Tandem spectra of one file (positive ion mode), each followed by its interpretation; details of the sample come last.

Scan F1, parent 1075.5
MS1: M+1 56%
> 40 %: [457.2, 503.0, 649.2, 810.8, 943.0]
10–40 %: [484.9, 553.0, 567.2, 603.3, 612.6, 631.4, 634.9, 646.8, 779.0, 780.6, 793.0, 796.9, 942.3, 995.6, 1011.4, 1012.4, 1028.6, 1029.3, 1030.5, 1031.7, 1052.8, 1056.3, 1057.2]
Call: Best ion formula, uncertain: C52H83O23+. The call may need more than this one scan. Retention time: 1642 s. Collision energy 35.

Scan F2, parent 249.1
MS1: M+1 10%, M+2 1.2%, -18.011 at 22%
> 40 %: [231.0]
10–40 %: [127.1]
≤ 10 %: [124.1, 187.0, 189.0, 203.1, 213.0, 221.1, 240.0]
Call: Best ion formula, uncertain: C9H13O8+. The call may need more than this one scan. Retention time: 1296 s. Collision energy 35.

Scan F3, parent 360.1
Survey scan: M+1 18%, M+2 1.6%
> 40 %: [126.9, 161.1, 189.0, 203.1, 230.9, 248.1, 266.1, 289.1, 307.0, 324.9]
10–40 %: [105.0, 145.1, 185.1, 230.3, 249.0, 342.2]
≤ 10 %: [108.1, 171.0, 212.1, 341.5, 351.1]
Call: Best ion formula, uncertain: C15H22NO9+. The call may need more than this one scan. Retention time: 1305 s. Collision energy 35.

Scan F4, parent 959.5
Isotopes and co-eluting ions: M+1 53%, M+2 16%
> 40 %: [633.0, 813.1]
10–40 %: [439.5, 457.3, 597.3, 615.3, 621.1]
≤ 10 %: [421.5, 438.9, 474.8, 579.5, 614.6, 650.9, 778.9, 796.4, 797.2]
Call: Best ion formula, uncertain: C48H79O19+. The call may need more than this one scan. Retention time: 1701 s. Collision energy 35.

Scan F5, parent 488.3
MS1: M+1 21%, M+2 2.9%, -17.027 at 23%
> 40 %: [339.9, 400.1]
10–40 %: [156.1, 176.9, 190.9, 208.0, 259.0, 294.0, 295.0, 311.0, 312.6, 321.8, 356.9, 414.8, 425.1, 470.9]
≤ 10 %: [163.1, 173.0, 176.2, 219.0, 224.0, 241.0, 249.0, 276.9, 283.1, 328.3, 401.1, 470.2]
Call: Best ion formula, uncertain: C21H38N5O8+. The call may need more than this one scan. Retention time: 1489 s. Collision energy 35.

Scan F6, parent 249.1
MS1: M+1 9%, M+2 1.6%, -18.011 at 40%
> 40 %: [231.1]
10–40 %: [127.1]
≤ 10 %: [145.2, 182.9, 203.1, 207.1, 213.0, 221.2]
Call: Best ion formula, uncertain: C9H13O8+. The call may need more than this one scan. Retention time: 1429 s. Collision energy 35.

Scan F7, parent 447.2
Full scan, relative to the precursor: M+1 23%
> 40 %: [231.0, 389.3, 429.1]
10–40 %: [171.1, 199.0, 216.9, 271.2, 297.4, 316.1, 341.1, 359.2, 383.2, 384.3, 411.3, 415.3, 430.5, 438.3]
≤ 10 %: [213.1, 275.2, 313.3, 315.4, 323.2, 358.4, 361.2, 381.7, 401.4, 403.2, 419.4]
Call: Best ion formula, uncertain: C22H31N4O6+. The call may need more than this one scan. Retention time: 1902 s. Collision energy 35.

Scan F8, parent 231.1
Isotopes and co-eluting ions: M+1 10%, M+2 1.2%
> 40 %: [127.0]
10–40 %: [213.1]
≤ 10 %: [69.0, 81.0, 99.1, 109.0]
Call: Best ion formula, uncertain: C9H11O7+. The call may need more than this one scan. Retention time: 1378 s. Collision energy 35.

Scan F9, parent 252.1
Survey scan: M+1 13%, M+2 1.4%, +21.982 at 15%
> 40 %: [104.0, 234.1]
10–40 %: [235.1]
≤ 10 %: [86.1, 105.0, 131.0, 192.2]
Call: Best ion formula, uncertain: C12H14NO5+. The call may need more than this one scan. Retention time: 1301 s. Collision energy 35.

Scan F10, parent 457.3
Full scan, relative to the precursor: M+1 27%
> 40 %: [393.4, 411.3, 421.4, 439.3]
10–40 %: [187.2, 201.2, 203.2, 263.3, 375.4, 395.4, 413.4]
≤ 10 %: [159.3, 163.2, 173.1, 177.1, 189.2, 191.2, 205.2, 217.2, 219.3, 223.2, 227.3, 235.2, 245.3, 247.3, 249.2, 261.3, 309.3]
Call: Best ion formula, uncertain: C29H45O4+. The call may need more than this one scan. Retention time: 2032 s. Collision energy 35.

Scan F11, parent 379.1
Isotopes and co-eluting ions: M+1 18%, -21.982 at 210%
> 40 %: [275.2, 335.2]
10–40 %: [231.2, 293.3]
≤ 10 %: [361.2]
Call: Best ion formula, uncertain: C19H23O8+. The call may need more than this one scan. Retention time: 1757 s. Collision energy 35.

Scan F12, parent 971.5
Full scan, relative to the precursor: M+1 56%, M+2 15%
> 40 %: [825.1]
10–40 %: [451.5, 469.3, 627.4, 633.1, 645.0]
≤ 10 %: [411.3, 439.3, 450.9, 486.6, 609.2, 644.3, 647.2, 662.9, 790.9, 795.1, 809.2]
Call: Best ion formula, uncertain: C48H75O20+. The call may need more than this one scan. Retention time: 1791 s. Collision energy 35.

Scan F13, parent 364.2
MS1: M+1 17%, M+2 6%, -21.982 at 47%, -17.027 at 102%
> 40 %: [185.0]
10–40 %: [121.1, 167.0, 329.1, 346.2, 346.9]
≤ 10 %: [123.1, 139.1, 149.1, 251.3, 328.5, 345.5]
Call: Best ion formula, uncertain: C16H30NO8+. The call may need more than this one scan. Retention time: 1317 s. Collision energy 35.

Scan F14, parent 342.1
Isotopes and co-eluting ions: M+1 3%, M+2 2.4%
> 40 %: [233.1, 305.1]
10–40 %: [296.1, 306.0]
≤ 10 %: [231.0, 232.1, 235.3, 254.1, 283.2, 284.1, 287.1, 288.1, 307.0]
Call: Reads as multiply charged ion. Another ion of the same compound would help confirm this. Confidence 0.90. Retention time: 1256 s. Collision energy 35.

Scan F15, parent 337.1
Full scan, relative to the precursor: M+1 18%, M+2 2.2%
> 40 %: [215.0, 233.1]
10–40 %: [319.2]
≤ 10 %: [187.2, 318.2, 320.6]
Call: Best ion formula, uncertain: C17H21O7+. The call may need more than this one scan. Retention time: 1712 s. Collision energy 35.

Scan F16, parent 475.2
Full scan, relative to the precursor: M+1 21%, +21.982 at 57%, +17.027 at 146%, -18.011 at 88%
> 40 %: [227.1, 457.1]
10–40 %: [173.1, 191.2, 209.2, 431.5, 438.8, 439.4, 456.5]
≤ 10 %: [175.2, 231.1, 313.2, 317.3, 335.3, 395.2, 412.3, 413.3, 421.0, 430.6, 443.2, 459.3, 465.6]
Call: Best ion formula, uncertain: C22H35O11+. The call may need more than this one scan. Retention time: 1334 s. Collision energy 35.

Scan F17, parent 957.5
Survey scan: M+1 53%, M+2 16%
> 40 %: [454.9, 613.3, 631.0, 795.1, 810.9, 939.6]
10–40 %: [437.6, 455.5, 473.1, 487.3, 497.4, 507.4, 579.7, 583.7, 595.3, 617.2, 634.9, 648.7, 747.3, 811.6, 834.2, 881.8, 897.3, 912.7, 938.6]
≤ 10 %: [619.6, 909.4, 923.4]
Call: Best ion formula, uncertain: C48H77O19+. The call may need more than this one scan. Retention time: 1882 s. Collision energy 35.

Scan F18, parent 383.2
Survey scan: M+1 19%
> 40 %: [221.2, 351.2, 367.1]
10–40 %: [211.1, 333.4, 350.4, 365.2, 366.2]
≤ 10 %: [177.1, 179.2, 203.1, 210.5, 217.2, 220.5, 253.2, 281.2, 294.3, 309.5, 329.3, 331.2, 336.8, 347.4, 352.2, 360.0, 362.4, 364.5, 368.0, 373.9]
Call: Best ion formula, uncertain: C19H27O8+. The call may need more than this one scan. Retention time: 1312 s. Collision energy 35.

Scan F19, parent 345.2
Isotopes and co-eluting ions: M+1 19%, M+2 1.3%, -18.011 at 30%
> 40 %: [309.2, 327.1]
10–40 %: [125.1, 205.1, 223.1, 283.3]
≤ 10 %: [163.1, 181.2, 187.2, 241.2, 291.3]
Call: Best ion formula, uncertain: C16H25O8+. The call may need more than this one scan. Retention time: 1886 s. Collision energy 35.

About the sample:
Listed for the study as a whole: Medicago truncatula, blank sample
Mass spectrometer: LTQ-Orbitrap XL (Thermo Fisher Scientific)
This injection: treatment: 15N-labeled; cultivar: Jemalong A17; tissue: shoot; organism: Medicago truncatula
Project: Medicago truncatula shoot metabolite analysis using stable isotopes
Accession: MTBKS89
